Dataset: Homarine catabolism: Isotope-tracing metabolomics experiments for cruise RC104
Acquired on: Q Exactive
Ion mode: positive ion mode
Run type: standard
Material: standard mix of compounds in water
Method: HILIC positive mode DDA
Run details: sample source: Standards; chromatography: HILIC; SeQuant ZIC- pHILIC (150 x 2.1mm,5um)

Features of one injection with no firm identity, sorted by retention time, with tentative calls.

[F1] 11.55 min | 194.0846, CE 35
strong (>30%): 72.082 [C4H10N+] 135.044 194.085 [precursor]
medium (5-30%): 58.066 [C3H8N+] 71.074 123.011 [C3H7O3S+] 147.081
weak (<5%): 56.050 59.050 141.022 149.060 171.062
-> Tentative composition C7H16NO3S+.

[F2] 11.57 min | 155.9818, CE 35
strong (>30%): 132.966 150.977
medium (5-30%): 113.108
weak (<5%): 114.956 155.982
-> Reads as inorganic or metal-containing ion.

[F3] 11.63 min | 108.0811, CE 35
strong (>30%): 108.081 [precursor]
weak (<5%): 67.024 67.055 [C5H7+] 80.050 [C5H6N+] 85.010
-> Tentative composition C7H10N+.

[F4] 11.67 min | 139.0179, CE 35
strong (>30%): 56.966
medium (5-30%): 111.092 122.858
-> Reads as inorganic or metal-containing ion. A better scan would help confirm this.

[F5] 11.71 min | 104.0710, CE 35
strong (>30%): 58.066 [C3H8N+] 62.930 86.061 [C4H8NO+] 104.071 [precursor]
medium (5-30%): 57.034 [C3H5O+] 60.082 [C3H10N+] 62.992 72.045 [C3H6NO+] 76.890 94.935
-> [M+H]+ of C4H9NO2, probably 3-aminoisobutanoic acid, CC(CN)C(=O)O.
Ranked candidates for C4H9NO2 [M+H]+: 3-aminoisobutanoic acid, CC(CN)C(=O)O: 75% | not listed: 25%

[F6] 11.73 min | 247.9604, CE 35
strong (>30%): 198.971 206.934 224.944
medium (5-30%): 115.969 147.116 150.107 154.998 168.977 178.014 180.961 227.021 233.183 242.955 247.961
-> Reads as inorganic or metal-containing ion. A better scan would help confirm this.

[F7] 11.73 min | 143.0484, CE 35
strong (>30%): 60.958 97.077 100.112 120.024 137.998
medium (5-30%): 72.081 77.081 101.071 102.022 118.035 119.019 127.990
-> The ion is C2H11N2O3S+. This ion alone may not settle the call. Much of the strong signal is not assigned to this ion.

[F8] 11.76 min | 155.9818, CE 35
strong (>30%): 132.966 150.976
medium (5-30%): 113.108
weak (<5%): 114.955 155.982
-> Reads as inorganic or metal-containing ion.
